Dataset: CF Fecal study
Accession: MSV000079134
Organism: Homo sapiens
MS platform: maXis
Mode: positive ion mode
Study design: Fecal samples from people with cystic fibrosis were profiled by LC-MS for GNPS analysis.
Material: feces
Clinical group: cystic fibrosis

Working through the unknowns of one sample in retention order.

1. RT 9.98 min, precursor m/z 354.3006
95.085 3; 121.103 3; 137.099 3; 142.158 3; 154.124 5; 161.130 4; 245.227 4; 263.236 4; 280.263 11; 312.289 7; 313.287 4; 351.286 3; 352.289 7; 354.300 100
Ion formula C21H40NO3+; adduct and structure open.

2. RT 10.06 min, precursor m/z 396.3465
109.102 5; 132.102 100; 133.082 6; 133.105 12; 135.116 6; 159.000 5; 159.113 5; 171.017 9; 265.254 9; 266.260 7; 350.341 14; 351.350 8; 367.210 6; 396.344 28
A weak lead: FA 18:1 amide of leucine, C24H45NO3, [M+H]+.
Fragment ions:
- m/z 109.102 C8H13+
- m/z 132.102 C6H14NO2+
- m/z 135.116 C10H15+
- m/z 265.254 C18H33O+ (loss of C6H13NO2)
- m/z 350.341 C23H44NO+ (loss of CH2O2)
- m/z 396.344 C24H46NO3+ (precursor)

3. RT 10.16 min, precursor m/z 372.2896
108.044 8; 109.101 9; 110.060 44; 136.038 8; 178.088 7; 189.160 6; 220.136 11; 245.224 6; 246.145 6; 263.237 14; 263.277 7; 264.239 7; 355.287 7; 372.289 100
Ion C24H38NO2+, likely [M+H]+ of C24H37NO2; structure open.
Fragment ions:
- m/z 108.044 C6H6NO+
- m/z 109.101 C8H13+
- m/z 110.060 C6H8NO+
- m/z 136.038 C7H6NO2+
- m/z 263.237 C18H31O+ (loss of C6H7NO)
- m/z 355.287 C24H37NO+•
- m/z 372.289 C24H38NO2+ (precursor)

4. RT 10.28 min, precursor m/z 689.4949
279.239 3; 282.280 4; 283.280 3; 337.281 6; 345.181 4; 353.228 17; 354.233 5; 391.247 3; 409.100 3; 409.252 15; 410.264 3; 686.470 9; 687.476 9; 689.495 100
Ion formula probably C39H70NaO8+.

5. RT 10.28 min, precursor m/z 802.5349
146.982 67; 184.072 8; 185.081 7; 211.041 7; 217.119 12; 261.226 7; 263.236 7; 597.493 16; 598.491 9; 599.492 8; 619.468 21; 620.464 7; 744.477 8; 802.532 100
Ion formula probably C44H78NNaO8P+. Class: Glycerophospholipids.
Fragment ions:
- m/z 146.982 C2H5NaO4P+
- m/z 185.081 C9H13O4+
- m/z 217.119 C12H18NaO2+
- m/z 598.491 C33H70NNaO4P+
- m/z 802.532 C44H78NNaO8P+ (precursor)

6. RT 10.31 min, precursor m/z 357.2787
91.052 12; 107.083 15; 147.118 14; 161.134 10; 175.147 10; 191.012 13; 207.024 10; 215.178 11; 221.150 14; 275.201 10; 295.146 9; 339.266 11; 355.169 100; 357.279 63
Ion formula probably C24H37O2+.

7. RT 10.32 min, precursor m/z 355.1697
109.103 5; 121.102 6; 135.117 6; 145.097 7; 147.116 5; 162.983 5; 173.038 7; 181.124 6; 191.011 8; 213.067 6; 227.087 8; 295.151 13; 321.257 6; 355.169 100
By mass alone: 145.097 C6H13N2O2+, 135.117 C10H15+, 121.102 C9H13+.

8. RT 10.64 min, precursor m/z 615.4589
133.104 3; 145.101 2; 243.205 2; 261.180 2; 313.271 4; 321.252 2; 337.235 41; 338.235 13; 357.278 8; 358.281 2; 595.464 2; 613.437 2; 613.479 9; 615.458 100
Ion formula probably C36H64NaO6+. This spectrum alone may not be enough to confirm it.
Fragment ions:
- m/z 145.101 C11H13+
- m/z 337.235 C18H34NaO4+
- m/z 615.458 C36H64NaO6+ (precursor)

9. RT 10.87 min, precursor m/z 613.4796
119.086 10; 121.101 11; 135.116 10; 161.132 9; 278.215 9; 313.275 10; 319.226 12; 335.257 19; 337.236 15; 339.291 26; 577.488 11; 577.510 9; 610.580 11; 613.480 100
Ion formula probably C39H65O5+. This scan alone may not settle the call.

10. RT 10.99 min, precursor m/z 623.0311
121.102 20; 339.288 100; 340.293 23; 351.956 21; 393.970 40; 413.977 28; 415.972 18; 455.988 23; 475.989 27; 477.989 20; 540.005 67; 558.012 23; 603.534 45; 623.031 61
No confident match or formula.

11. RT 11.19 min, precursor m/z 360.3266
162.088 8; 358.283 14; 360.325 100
Ion formula probably C24H42NO+. This scan alone may not settle the call.

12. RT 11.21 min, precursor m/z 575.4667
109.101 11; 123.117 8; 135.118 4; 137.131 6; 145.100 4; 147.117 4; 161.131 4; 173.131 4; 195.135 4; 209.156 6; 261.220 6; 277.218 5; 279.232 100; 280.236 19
Ion formula probably C36H63O5+.
Fragment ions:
- m/z 109.101 C8H13+
- m/z 123.117 C9H15+
- m/z 261.220 C18H29O+
- m/z 277.218 C18H29O2+
- m/z 279.232 C18H31O2+

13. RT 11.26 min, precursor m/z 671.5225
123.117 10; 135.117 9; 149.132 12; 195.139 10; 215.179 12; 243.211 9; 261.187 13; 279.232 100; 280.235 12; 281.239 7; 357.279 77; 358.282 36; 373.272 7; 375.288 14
Ion formula probably C42H71O6+.
Fragment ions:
- m/z 123.117 C9H15+
- m/z 135.117 C10H15+
- m/z 149.132 C11H17+
- m/z 195.139 C12H19O2+
- m/z 215.179 C16H23+
- m/z 243.211 C18H27+
- m/z 279.232 C18H31O2+
- m/z 357.279 C24H37O2+
- m/z 373.272 C24H37O3+
- m/z 375.288 C24H39O3+

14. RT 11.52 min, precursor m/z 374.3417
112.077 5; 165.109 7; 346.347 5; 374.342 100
Ion formula probably C25H44NO+.

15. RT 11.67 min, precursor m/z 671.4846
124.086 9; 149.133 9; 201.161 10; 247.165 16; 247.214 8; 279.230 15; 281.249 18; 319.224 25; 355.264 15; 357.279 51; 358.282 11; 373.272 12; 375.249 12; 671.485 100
By mass alone: 149.133 C11H17+.

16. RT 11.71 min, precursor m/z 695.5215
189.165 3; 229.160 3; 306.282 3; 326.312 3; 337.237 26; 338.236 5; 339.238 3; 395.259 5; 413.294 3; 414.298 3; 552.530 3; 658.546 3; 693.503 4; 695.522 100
Ion formula probably C42H72NaO6+. Class: Steroids and steroid derivatives. This scan alone may not settle the call.
Fragment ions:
- m/z 337.237 C20H33O4+
- m/z 552.530 C39H68O+•
- m/z 695.522 C42H72NaO6+ (precursor)

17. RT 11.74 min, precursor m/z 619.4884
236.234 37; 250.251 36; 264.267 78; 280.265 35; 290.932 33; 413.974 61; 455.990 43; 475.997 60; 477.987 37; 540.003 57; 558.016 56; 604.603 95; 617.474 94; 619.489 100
Ion formula probably C33H67N2O8+. This scan alone may not settle the call. Much of the strong signal is not assigned to this ion.

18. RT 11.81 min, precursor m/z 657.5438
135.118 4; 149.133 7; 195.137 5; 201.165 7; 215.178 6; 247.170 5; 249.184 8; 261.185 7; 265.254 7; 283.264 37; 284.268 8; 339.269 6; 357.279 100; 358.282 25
Ion C42H73O5+, likely [M+H]+ of C42H72O5; structure open. Class: Steroids and steroid derivatives.
Structure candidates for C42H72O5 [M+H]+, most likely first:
- 0.30 CCCCCCCCC=CCCCCCCCC(=O)OC1CCC2(C)C(CCC3C2CC(O)C2(C)C(C(C)CCC(=O)O)CCC32)C1
- 0.07 CCCCCCCCC=CCCCCCCCC(=O)OC1CCC2(C)C(C1)CC(O)C1C2CCC2(C)C(C(C)CCC(=O)O)CCC12 (in silico)
- 0.63 none of these
Fragment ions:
- m/z 149.133 C11H17+
- m/z 195.137 C12H19O2+
- m/z 201.165 C15H21+
- m/z 247.170 C16H23O2+
- m/z 249.184 C16H25O2+
- m/z 261.185 C17H25O2+
- m/z 265.254 C18H33O+
- m/z 283.264 C18H35O2+
- m/z 339.269 C24H35O+
- m/z 357.279 C24H37O2+

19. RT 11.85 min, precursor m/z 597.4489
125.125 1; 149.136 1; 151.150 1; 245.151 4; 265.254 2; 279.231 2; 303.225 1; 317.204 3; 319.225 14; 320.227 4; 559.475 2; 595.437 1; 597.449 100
Ion formula probably C36H62NaO5+. This ion alone may not settle the call.
Fragment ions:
- m/z 245.151 C14H22NaO2+
- m/z 265.254 C18H33O+
- m/z 597.449 C36H62NaO5+ (precursor)

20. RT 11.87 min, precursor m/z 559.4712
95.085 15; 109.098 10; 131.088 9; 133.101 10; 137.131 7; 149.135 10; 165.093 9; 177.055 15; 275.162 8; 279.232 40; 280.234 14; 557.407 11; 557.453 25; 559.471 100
Ion formula probably C36H63O4+.

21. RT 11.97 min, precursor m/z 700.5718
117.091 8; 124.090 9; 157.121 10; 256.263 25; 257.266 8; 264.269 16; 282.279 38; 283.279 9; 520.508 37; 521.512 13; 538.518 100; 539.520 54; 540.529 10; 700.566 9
A weak lead: HexCer 34:1;O2, C40H77NO8, [M+H]+.
Fragment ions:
- m/z 117.091 C6H13O2+
- m/z 256.263 C16H34NO+
- m/z 264.269 C18H34N+
- m/z 282.279 C18H36NO+
- m/z 520.508 C34H66NO2+ (loss of C6H12O6)
- m/z 538.518 C34H68NO3+ (loss of C6H10O5)
- m/z 539.520 C38H67O+ (loss of C2H11NO7)
- m/z 700.566 C40H78NO8+ (precursor)

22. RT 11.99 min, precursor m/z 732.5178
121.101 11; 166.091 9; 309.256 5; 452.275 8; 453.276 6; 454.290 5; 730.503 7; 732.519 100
Ion formula probably C44H71NNaO6+. This ion alone may not settle the call.
Fragment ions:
- m/z 121.101 C9H13+
- m/z 452.275 C26H39NNaO4+
- m/z 454.290 C26H41NNaO4+
- m/z 732.519 C44H71NNaO6+ (precursor)

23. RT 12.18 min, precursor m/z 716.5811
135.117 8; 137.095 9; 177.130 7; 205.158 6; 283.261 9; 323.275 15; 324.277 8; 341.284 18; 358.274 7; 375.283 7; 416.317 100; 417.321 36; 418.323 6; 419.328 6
Ion C44H78NO6+, likely [M+H]+ of C44H77NO6; structure open. Class: Steroids and steroid derivatives.
Structure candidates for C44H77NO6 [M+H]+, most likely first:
- 0.17 CCCCCCC(O)CCCCCCCCCCC(=O)OC1CCC2(C)C(CCC3C2CCC2(C)C(C(C)CCC(=O)NCC(=O)O)CCC32)C1 (in silico)
- 0.83 none of these
Fragment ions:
- m/z 135.117 C10H15+
- m/z 205.158 C14H21O+
- m/z 323.275 C24H35+
- m/z 341.284 C24H37O+
- m/z 358.274 C23H36NO2+
- m/z 416.317 C26H42NO3+

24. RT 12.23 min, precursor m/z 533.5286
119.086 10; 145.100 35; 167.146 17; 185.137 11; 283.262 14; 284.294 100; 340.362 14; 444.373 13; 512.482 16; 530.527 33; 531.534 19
By mass alone: 145.100 C11H13+, 119.086 C9H11+.

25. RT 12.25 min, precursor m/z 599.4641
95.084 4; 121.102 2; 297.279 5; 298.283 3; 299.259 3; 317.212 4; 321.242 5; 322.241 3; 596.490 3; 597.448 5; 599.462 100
Ion formula probably C36H64NaO5+. This scan alone may not settle the call.
Fragment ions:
- m/z 121.102 C9H13+
- m/z 297.279 C19H37O2+
- m/z 299.259 C18H35O3+
- m/z 317.212 C20H29O3+
- m/z 321.242 C20H33O3+
- m/z 599.462 C36H64NaO5+ (precursor)

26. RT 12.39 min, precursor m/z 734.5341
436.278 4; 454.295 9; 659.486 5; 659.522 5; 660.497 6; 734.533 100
Ion formula probably C44H73NNaO6+.
Structure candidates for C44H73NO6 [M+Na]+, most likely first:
- 0.33 CCCCCC=CCC=CCCCCCCCC(=O)OC1CCC2(C)C(CCC3C2CC(O)C2(C)C(C(C)CCC(=O)NCC(=O)O)CCC32)C1
- 0.67 none of these
Fragment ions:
- m/z 659.486 C41H66NNaO4+•
- m/z 734.533 C44H73NNaO6+ (precursor)

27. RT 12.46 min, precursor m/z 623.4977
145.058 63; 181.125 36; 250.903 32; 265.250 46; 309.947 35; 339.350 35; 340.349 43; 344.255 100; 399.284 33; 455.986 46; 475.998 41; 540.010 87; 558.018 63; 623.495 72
Ion formula probably C36H67N2O6+. This ion alone may not settle the call.

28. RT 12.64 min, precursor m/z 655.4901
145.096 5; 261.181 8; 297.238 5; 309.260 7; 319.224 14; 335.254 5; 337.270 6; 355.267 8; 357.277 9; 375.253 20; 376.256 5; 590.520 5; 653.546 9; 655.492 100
Ion formula probably C39H68NaO6+.
Fragment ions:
- m/z 261.181 C15H26NaO2+
- m/z 297.238 C16H34NaO3+
- m/z 319.224 C18H32NaO3+
- m/z 335.254 C19H36NaO3+
- m/z 337.270 C19H38NaO3+
- m/z 375.253 C23H35O4+
- m/z 655.492 C39H68NaO6+ (precursor)

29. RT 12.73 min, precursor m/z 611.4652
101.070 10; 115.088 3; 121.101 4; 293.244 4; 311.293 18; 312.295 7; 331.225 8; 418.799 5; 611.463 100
By mass alone: 121.101 C9H13+, 101.070 C4H9N2O+.
